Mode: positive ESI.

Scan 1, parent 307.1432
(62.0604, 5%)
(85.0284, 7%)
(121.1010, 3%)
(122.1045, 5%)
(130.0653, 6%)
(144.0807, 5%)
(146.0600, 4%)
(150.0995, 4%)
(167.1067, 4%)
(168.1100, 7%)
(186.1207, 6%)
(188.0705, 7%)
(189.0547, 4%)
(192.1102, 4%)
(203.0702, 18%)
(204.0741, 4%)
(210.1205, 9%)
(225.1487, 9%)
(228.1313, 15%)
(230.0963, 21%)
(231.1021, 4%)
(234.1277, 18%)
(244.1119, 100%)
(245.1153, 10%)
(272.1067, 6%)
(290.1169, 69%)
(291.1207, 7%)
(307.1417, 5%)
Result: [M+H]+ of C19H18N2O2; best candidate, uncertain: O=C(O)C1Cc2c([nH]c3ccccc23)C(Cc2ccccc2)N1. RT = 3.4 min.
Chance of each structure for C19H18N2O2 [M+H]+: O=C(O)C1Cc2c([nH]c3ccccc23)C(Cc2ccccc2)N1, p=66%; something else, p=34%
Peak formulas, by exact mass: 62.0604 C2H8NO+; 85.0284 C4H5O2+; 130.0653 C9H8N+ (loss of C10H11NO2); 144.0807 C10H10N+ (loss of C9H9NO2); 188.0705 C11H10NO2+ (loss of C8H9N); 230.0963 C17H12N+ (loss of C2H7NO2); 234.1277 C17H16N+ (loss of C2H3NO2); 244.1119 C18H14N+ (loss of CH5NO2); 272.1067 C19H14NO+ (loss of H2O + NH3); 290.1169 C19H16NO2+ (loss of NH3); 307.1417 C19H19N2O2+ (precursor)

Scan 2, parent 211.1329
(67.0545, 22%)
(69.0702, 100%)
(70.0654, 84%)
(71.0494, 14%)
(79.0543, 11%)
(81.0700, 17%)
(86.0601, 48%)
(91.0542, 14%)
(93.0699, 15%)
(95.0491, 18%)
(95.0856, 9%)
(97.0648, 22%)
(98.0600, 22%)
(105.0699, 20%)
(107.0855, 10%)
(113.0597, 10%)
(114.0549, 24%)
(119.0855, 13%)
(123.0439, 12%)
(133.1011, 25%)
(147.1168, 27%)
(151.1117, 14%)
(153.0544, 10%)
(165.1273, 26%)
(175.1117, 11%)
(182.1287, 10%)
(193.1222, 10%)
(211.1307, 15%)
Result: Mass differences fit 2 H2O to 175.1117, CH2O2 to 165.1273, C2H4O2 to 151.1117, CH2O2 + H2O to 147.1168. By mass alone: 165.1273 C11H17O+, 153.0544 C8H9O3+, 151.1117 C10H15O+, 147.1168 C11H15+, 133.1011 C10H13+, 123.0439 C7H7O2+, 119.0855 C9H11+, 113.0597 C6H9O2+, 107.0855 C8H11+, 105.0699 C8H9+, 97.0648 C6H9O+, 95.0856 C7H11+, 95.0491 C6H7O+, 93.0699 C7H9+, 91.0542 C7H7+, 81.0700 C6H9+, 79.0543 C6H7+, 71.0494 C4H7O+, 69.0702 C5H9+, 67.0545 C5H7+. RT = 2.9 min

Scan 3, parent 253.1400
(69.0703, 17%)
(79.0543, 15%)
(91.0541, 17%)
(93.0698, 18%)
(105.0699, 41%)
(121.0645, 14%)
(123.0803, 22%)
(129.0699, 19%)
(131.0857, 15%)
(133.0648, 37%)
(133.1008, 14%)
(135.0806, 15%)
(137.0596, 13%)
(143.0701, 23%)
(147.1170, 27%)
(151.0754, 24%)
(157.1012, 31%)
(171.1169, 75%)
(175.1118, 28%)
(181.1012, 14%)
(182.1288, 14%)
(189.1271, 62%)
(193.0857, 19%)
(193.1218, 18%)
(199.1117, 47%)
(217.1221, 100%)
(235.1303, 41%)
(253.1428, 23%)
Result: Best ion formula, uncertain: C12H22NaO4+. Another ion of the same compound would help confirm this. RT = 2.9 min.
Peak formulas, by exact mass: 69.0703 C5H9+ (loss of C7H13NaO4); 79.0543 C6H7+ (loss of C6H15NaO4); 91.0541 C7H7+ (loss of C5H15NaO4); 93.0698 C7H9+ (loss of C5H13NaO4); 105.0699 C8H9+ (loss of C4H13NaO4); 121.0645 C8H9O+ (loss of C4H13NaO3); 123.0803 C8H11O+ (loss of C4H11NaO3); 129.0699 C10H9+ (loss of C2H13NaO4); 131.0857 C10H11+ (loss of C2H11NaO4); 133.0648 C9H9O+ (loss of C3H13NaO3); 133.1008 C10H13+ (loss of C2H9NaO4); 135.0806 C9H11O+ (loss of C3H11NaO3); 137.0596 C8H9O2+ (loss of C4H13NaO2); 143.0701 C7H11O3+ (loss of C5H11NaO); 147.1170 C11H15+ (loss of CH7NaO4); 151.0754 C9H11O2+ (loss of C3H11NaO2); 157.1012 C12H13+ (loss of H9NaO4); 175.1118 C12H15O+ (loss of H7NaO3); 193.1218 C12H17O2+ (loss of H5NaO2); 235.1303 C12H20NaO3+ (loss of H2O); 253.1428 C12H22NaO4+ (precursor)

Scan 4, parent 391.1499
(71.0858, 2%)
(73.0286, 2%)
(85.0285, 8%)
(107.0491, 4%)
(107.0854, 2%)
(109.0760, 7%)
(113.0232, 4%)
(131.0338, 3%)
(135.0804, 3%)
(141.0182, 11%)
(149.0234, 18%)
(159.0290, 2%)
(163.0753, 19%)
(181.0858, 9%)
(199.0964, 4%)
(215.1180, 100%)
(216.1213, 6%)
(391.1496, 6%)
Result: Mass differences fit C6H8O6 to 215.1180. Formula candidates: C19H23N2O7+ 0.70. The first would be C19H22N2O7 as [M+H]+. Assuming C19H23N2O7+: fragments: 215.1180 C13H15N2O+, 199.0964 C10H15O4+, 181.0858 C10H13O3+, 163.0753 C10H11O2+, 149.0234 C8H5O3+, 141.0182 C6H5O4+, 109.0760 C6H9N2+, 85.0285 C4H5O2+. RT = 2.9 min

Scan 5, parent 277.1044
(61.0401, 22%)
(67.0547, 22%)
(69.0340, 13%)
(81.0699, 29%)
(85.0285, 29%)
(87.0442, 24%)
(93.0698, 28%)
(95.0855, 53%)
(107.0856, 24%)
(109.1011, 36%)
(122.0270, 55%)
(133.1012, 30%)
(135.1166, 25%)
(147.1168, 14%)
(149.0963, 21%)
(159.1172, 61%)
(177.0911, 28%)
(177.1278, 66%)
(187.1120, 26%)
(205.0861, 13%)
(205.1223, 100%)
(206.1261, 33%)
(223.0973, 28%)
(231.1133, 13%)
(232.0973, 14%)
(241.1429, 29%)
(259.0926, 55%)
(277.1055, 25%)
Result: Best ion formula, uncertain: C13H18NaO5+. RT = 3.0 min.
Peak formulas, by exact mass: 67.0547 C5H7+; 69.0340 C4H5O+; 81.0699 C6H9+ (loss of C7H9NaO5); 85.0285 C4H5O2+ (loss of C9H13NaO3); 87.0442 C4H7O2+ (loss of C9H11NaO3); 93.0698 C7H9+ (loss of C6H9NaO5); 95.0855 C7H11+ (loss of C6H7NaO5); 107.0856 C8H11+ (loss of C5H7NaO5); 109.1011 C8H13+ (loss of C5H5NaO5); 133.1012 C10H13+ (loss of C3H5NaO5); 135.1166 C10H15+ (loss of C3H3NaO5); 147.1168 C11H15+ (loss of C2H3NaO5); 149.0963 C10H13O+ (loss of C3H5NaO4); 159.1172 C12H15+ (loss of CH3NaO5); 177.0911 C11H13O2+ (loss of C2H5NaO3); 205.0861 C12H13O3+ (loss of CH5NaO2); 223.0973 C12H15O4+ (loss of CH3NaO); 277.1055 C13H18NaO5+ (precursor)

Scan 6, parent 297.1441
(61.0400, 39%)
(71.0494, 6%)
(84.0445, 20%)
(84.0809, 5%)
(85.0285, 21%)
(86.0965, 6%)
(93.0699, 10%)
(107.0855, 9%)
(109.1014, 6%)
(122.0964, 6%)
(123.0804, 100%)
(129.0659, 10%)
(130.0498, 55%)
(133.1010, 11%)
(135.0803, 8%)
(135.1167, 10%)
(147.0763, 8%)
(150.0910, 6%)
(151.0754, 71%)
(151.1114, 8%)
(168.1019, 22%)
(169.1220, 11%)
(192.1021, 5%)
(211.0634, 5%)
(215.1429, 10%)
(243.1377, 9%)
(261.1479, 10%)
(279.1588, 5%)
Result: C14H21N2O5+; most likely C14H20N2O5 as [M+H]+. No structure assigned. Class: Carboxylic acids and derivatives. RT = 3.2 min.
Peak formulas, by exact mass: 71.0494 C4H7O+; 84.0445 C4H6NO+; 84.0809 C5H10N+; 85.0285 C4H5O2+; 86.0965 C5H12N+; 93.0699 C7H9+; 107.0855 C8H11+ (loss of C6H10N2O5); 109.1014 C8H13+ (loss of C6H8N2O5); 122.0964 C8H12N+ (loss of C6H9NO5); 123.0804 C8H11O+ (loss of C6H10N2O4); 129.0659 C5H9N2O2+ (loss of C9H12O3); 130.0498 C5H8NO3+ (loss of C9H13NO2); 133.1010 C10H13+ (loss of C4H8N2O5); 135.0803 C9H11O+ (loss of C5H10N2O4); 135.1167 C10H15+ (loss of C4H6N2O5); 147.0763 C5H11N2O3+ (loss of C9H10O2); 150.0910 C9H12NO+ (loss of C5H9NO4); 151.0754 C9H11O2+ (loss of C5H10N2O3); 151.1114 C10H15O+ (loss of C4H6N2O4); 168.1019 C9H14NO2+ (loss of C5H7NO3); 169.1220 C10H17O2+ (loss of C4H4N2O3); 192.1021 C11H14NO2+ (loss of C3H7NO3)

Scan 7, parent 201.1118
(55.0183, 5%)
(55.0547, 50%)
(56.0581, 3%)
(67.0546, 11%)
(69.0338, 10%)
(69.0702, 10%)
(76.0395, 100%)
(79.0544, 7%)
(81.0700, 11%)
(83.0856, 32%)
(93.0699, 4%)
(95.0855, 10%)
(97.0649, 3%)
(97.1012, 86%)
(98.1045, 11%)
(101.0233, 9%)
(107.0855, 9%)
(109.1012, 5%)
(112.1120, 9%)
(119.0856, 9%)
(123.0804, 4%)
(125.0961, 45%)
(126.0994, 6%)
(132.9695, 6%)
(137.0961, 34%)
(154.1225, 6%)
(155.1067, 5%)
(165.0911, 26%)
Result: C10H17O4+; most likely C10H16O4 as [M+H]+. No structure assigned. RT = 3.4 min.
Peak formulas, by exact mass: 55.0183 C3H3O+ (loss of C7H14O3); 55.0547 C4H7+ (loss of C6H10O4); 67.0546 C5H7+ (loss of C5H10O4); 69.0338 C4H5O+ (loss of C6H12O3); 69.0702 C5H9+ (loss of C5H8O4); 79.0544 C6H7+ (loss of C4H10O4); 81.0700 C6H9+ (loss of C4H8O4); 83.0856 C6H11+ (loss of C4H6O4); 95.0855 C7H11+ (loss of C3H6O4); 97.1012 C7H13+ (loss of C3H4O4); 101.0233 C4H5O3+ (loss of C6H12O); 107.0855 C8H11+ (loss of C2H6O4); 109.1012 C8H13+ (loss of C2H4O4); 119.0856 C9H11+ (loss of CH6O4); 125.0961 C8H13O+ (loss of C2H4O3); 137.0961 C9H13O+ (loss of CH2O2 + H2O); 155.1067 C9H15O2+ (loss of CH2O2); 165.0911 C10H13O2+ (loss of 2 H2O)

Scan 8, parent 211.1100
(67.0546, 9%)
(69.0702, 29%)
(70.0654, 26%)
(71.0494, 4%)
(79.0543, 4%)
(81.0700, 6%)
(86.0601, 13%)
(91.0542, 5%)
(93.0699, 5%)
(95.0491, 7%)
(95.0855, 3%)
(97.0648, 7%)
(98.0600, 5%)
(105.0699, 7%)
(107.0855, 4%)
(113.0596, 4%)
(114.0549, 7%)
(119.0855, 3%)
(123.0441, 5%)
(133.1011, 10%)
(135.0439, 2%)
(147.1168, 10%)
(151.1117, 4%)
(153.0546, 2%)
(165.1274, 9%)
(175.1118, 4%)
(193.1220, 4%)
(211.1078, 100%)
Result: Best ion formula, uncertain: C10H15N2O3+. RT = 2.9 min.
Peak formulas, by exact mass: 67.0546 C5H7+ (loss of C5H8N2O3); 69.0702 C5H9+ (loss of C5H6N2O3); 70.0654 C4H8N+ (loss of C6H7NO3); 71.0494 C4H7O+ (loss of C6H8N2O2); 79.0543 C6H7+ (loss of C4H8N2O3); 81.0700 C6H9+ (loss of C4H6N2O3); 86.0601 C4H8NO+ (loss of C6H7NO2); 91.0542 C7H7+ (loss of C3H8N2O3); 93.0699 C7H9+ (loss of C3H6N2O3); 95.0491 C6H7O+ (loss of C4H8N2O2); 95.0855 C7H11+ (loss of C3H4N2O3); 97.0648 C6H9O+ (loss of C4H6N2O2); 98.0600 C5H8NO+ (loss of C5H7NO2); 105.0699 C8H9+ (loss of C2H6N2O3); 107.0855 C8H11+ (loss of C2H4N2O3); 113.0596 C6H9O2+ (loss of C4H6N2O); 114.0549 C5H8NO2+ (loss of C5H7NO); 119.0855 C9H11+ (loss of CH4N2O3); 123.0441 C7H7O2+ (loss of C3H8N2O); 135.0439 C8H7O2+ (loss of C2H8N2O); 153.0546 C8H9O3+ (loss of C2H6N2); 211.1078 C10H15N2O3+ (precursor)

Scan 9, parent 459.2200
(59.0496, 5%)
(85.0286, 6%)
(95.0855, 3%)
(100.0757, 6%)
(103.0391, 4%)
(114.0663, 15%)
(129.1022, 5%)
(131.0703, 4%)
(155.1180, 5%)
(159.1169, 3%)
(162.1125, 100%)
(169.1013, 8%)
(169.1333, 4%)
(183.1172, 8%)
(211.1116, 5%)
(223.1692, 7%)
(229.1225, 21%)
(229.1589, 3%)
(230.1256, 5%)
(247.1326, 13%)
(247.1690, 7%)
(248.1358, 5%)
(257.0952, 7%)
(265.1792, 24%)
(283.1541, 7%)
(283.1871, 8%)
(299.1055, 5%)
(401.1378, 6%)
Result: By mass alone: 169.1013 C13H13+, 162.1125 C7H16NO3+, 129.1022 C6H13N2O+, 114.0663 C4H8N3O+, 100.0757 C5H10NO+, 85.0286 C4H5O2+, 59.0496 C3H7O+. RT = 3.3 min

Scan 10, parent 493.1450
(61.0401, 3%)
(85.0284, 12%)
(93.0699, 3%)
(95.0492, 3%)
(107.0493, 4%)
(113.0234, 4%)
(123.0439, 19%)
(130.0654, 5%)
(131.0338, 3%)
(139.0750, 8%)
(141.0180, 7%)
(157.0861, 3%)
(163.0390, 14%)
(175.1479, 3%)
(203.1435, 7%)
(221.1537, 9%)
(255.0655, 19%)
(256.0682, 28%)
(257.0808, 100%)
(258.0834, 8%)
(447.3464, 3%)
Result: Formula candidates: C22H25N2O11+ 0.62. The first would be C22H24N2O11 as [M+H]+. Assuming C22H25N2O11+: peaks explained: 257.0808 C15H13O4+, 255.0655 C15H11O4+, 221.1537 C14H21O2+, 203.1435 C14H19O+, 163.0390 C9H7O3+, 141.0180 C6H5O4+, 139.0750 C8H11O2+, 130.0654 C9H8N+, 123.0439 C7H7O2+, 85.0284 C4H5O2+. RT = 3.0 min

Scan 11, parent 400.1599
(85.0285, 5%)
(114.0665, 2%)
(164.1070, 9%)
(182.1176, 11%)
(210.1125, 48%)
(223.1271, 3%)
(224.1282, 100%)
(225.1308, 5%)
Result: C18H26NO9+; most likely C18H25NO9 as [M+H]+. No structure assigned. RT = 3.3 min.
Peak formulas, by exact mass: 85.0285 C4H5O2+; 164.1070 C10H14NO+; 182.1176 C10H16NO2+; 210.1125 C11H16NO3+ (loss of C7H10O6); 224.1282 C12H18NO3+ (loss of C6H8O6)

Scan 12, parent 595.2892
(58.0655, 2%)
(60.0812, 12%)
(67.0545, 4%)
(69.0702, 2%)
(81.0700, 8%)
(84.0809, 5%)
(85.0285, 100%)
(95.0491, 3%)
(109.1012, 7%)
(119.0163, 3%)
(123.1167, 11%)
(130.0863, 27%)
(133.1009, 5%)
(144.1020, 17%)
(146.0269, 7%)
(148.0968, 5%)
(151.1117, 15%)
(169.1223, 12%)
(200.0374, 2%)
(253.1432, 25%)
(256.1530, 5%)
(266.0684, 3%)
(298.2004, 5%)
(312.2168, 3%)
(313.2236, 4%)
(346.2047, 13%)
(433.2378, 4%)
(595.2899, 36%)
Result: By mass alone: 169.1223 C10H17O2+, 151.1117 C10H15O+, 148.0968 C6H14NO3+, 144.1020 C7H14NO2+, 133.1009 C10H13+, 130.0863 C6H12NO2+, 123.1167 C9H15+, 109.1012 C8H13+, 85.0285 C4H5O2+, 84.0809 C5H10N+, 81.0700 C6H9+, 60.0812 C3H10N+. Commonly read as 85.0285 (the acylcarnitine marker), though other structures fit. RT = 3.0 min

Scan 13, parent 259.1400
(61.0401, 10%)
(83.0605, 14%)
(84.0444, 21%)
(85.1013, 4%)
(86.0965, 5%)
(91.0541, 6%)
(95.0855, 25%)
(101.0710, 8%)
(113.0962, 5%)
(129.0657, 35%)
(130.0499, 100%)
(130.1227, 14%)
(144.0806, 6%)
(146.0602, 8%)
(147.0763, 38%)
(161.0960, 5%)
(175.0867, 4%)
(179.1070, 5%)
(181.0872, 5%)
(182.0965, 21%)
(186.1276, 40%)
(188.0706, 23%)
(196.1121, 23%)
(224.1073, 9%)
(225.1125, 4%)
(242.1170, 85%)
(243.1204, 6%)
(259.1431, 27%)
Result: Best ion formula, uncertain: C10H19N4O4+. RT = 2.9 min.
Peak formulas, by exact mass: 83.0605 C4H7N2+ (loss of C6H12N2O4); 84.0444 C4H6NO+ (loss of C6H13N3O3); 86.0965 C5H12N+ (loss of C5H7N3O4); 91.0541 C7H7+ (loss of C3H12N4O4); 95.0855 C7H11+ (loss of C3H8N4O4); 101.0710 C4H9N2O+ (loss of C6H10N2O3); 113.0962 C7H13O+ (loss of C3H6N4O3); 129.0657 C5H9N2O2+ (loss of C5H10N2O2); 130.0499 C5H8NO3+ (loss of C5H11N3O); 130.1227 C7H16NO+ (loss of C3H3N3O3); 146.0602 C9H8NO+ (loss of CH11N3O3); 147.0763 C5H11N2O3+ (loss of C5H8N2O); 259.1431 C10H19N4O4+ (precursor)

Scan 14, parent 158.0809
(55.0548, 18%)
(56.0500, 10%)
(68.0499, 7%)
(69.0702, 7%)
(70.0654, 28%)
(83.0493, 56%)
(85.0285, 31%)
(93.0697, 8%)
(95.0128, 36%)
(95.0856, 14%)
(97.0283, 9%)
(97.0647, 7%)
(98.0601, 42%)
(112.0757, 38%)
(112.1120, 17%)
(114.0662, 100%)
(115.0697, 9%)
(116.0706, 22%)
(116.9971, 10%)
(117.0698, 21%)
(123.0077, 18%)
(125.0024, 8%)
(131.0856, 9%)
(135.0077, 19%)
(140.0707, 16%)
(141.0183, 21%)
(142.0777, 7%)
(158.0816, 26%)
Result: C7H12NO3+; most likely C7H11NO3 as [M+H]+. No structure assigned. RT = 3.2 min.
Peak formulas, by exact mass: 55.0548 C4H7+ (loss of C3H5NO3); 56.0500 C3H6N+ (loss of C4H6O3); 68.0499 C4H6N+ (loss of C3H6O3); 69.0702 C5H9+ (loss of C2H3NO3); 70.0654 C4H8N+ (loss of C3H4O3); 83.0493 C5H7O+ (loss of C2H5NO2); 85.0285 C4H5O2+ (loss of C3H7NO); 95.0128 C5H3O2+ (loss of C2H9NO); 97.0283 C5H5O2+ (loss of C2H7NO); 97.0647 C6H9O+ (loss of CH3NO2); 98.0601 C5H8NO+ (loss of C2H4O2); 112.0757 C6H10NO+ (loss of CH2O2); 140.0707 C7H10NO2+ (loss of H2O); 158.0816 C7H12NO3+ (precursor)

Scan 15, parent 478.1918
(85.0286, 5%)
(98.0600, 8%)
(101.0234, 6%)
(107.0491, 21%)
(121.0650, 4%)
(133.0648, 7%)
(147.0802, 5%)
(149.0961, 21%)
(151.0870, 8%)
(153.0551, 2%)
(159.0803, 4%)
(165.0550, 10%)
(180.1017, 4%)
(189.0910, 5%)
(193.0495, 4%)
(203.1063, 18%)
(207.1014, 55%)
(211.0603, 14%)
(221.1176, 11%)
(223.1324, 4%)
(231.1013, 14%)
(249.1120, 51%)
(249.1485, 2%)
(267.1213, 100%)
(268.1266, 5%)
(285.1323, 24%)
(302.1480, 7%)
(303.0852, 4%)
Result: C20H32NO12+; most likely C20H28O12 as [M+NH4]+. No structure assigned. RT = 3.1 min.
Peak formulas, by exact mass: 85.0286 C4H5O2+; 101.0234 C4H5O3+; 107.0491 C7H7O+; 133.0648 C9H9O+; 147.0802 C10H11O+; 149.0961 C10H13O+; 159.0803 C11H11O+; 165.0550 C9H9O3+; 189.0910 C12H13O2+; 193.0495 C10H9O4+; 203.1063 C13H15O2+; 207.1014 C12H15O3+; 211.0603 C10H11O5+; 221.1176 C13H17O3+; 231.1013 C14H15O3+; 249.1120 C14H17O4+; 285.1323 C14H21O6+ (loss of C6H11NO6)

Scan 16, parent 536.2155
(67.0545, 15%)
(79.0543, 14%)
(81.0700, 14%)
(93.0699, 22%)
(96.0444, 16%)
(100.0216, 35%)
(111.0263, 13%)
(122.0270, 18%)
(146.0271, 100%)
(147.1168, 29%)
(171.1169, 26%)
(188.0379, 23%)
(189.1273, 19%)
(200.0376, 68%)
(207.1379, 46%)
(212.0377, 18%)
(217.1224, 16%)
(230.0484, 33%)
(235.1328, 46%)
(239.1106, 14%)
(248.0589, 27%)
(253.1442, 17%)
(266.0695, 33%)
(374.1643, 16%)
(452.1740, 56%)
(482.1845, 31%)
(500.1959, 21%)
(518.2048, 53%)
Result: Best ion formula, uncertain: C23H38NO11S+. RT = 3.3 min.
Peak formulas, by exact mass: 67.0545 C5H7+; 79.0543 C6H7+; 81.0700 C6H9+; 93.0699 C7H9+; 96.0444 C5H6NO+; 100.0216 C4H6NS+; 111.0263 C6H7S+; 122.0270 C3H8NO2S+; 146.0271 C5H8NO2S+; 147.1168 C11H15+; 171.1169 C13H15+; 188.0379 C7H10NO3S+; 189.1273 C13H17O+; 200.0376 C8H10NO3S+; 207.1379 C13H19O2+; 212.0377 C9H10NO3S+; 217.1224 C14H17O2+; 230.0484 C9H12NO4S+; 235.1328 C14H19O3+; 239.1106 C13H19O2S+; 248.0589 C9H14NO5S+; 253.1442 C14H21O4+; 266.0695 C9H16NO6S+; 374.1643 C17H28NO6S+ (loss of C6H10O5); 452.1740 C22H30NO7S+ (loss of CH8O4); 482.1845 C23H32NO8S+ (loss of 3 H2O); 500.1959 C23H34NO9S+ (loss of 2 H2O); 518.2048 C23H36NO10S+ (loss of H2O)

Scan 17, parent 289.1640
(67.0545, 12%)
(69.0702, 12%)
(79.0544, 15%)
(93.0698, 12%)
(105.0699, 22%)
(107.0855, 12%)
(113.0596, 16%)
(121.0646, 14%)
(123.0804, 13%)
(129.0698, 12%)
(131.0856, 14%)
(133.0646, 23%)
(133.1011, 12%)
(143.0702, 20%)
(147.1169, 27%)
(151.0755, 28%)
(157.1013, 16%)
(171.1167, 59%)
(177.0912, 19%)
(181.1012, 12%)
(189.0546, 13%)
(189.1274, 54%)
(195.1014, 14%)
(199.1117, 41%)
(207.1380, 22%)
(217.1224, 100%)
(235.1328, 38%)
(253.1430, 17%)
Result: Best ion formula, uncertain: C14H25O6+. RT = 2.9 min.
Peak formulas, by exact mass: 67.0545 C5H7+; 69.0702 C5H9+; 79.0544 C6H7+; 93.0698 C7H9+ (loss of C7H16O6); 105.0699 C8H9+ (loss of C6H16O6); 107.0855 C8H11+ (loss of C6H14O6); 113.0596 C6H9O2+ (loss of C8H16O4); 121.0646 C8H9O+ (loss of C6H16O5); 123.0804 C8H11O+ (loss of C6H14O5); 129.0698 C10H9+ (loss of C4H16O6); 131.0856 C10H11+ (loss of C4H14O6); 133.0646 C9H9O+ (loss of C5H16O5); 133.1011 C10H13+ (loss of C4H12O6); 143.0702 C7H11O3+ (loss of C7H14O3); 147.1169 C11H15+ (loss of C3H10O6); 151.0755 C9H11O2+ (loss of C5H14O4); 157.1013 C12H13+ (loss of C2H12O6); 171.1167 C13H15+ (loss of CH10O6); 177.0912 C11H13O2+ (loss of C3H12O4); 189.1274 C13H17O+ (loss of CH8O5); 195.1014 C11H15O3+ (loss of C3H10O3); 199.1117 C14H15O+ (loss of H10O5); 207.1380 C13H19O2+ (loss of CH6O4); 217.1224 C14H17O2+ (loss of H8O4); 235.1328 C14H19O3+ (loss of 3 H2O); 253.1430 C14H21O4+ (loss of 2 H2O)

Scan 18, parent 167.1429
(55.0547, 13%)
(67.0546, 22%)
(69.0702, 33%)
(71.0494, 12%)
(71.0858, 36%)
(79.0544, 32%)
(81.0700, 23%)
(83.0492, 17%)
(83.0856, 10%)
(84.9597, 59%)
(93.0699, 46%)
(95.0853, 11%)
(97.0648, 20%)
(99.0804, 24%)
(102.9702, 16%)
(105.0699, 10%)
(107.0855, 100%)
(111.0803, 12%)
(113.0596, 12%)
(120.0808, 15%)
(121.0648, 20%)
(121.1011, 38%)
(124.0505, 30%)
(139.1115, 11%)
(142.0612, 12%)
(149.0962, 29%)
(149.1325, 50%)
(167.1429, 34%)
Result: Mass differences fit H2O to 149.1325, C2H6O to 121.1011, C4H8 to 111.0803, C5H8 to 99.0804. By mass alone: 149.1325 C11H17+, 139.1115 C9H15O+, 121.1011 C9H13+, 111.0803 C7H11O+, 107.0855 C8H11+, 99.0804 C6H11O+, 97.0648 C6H9O+, 95.0853 C7H11+, 93.0699 C7H9+, 83.0856 C6H11+, 83.0492 C5H7O+, 81.0700 C6H9+, 79.0544 C6H7+, 71.0858 C5H11+, 71.0494 C4H7O+, 69.0702 C5H9+, 67.0546 C5H7+, 55.0547 C4H7+. RT = 3.3 min

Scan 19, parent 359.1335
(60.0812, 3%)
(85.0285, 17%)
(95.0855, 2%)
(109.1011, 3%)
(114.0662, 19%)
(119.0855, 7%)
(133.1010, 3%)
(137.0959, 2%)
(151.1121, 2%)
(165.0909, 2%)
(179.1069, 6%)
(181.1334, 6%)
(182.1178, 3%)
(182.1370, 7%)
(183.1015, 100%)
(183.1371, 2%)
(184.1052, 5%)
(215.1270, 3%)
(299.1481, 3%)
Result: Best ion formula, uncertain: C16H23O9+. This spectrum alone may not be enough to confirm it. RT = 3.1 min.
Peak formulas, by exact mass: 85.0285 C4H5O2+; 119.0855 C9H11+; 179.1069 C11H15O2+ (loss of C5H8O7); 183.1015 C10H15O3+ (loss of C6H8O6)

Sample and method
Source: Homo sapiens
MS platform: Q Exactive
Preparation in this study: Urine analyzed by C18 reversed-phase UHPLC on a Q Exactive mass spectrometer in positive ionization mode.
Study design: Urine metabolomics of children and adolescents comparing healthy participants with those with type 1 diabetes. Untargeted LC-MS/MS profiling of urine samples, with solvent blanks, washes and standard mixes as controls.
Method: C18 RP-UHPLC positive mode, Q Exactive
Material: urine
Clinical group: type 1 diabetes
Title: SEED Grants - - Urine
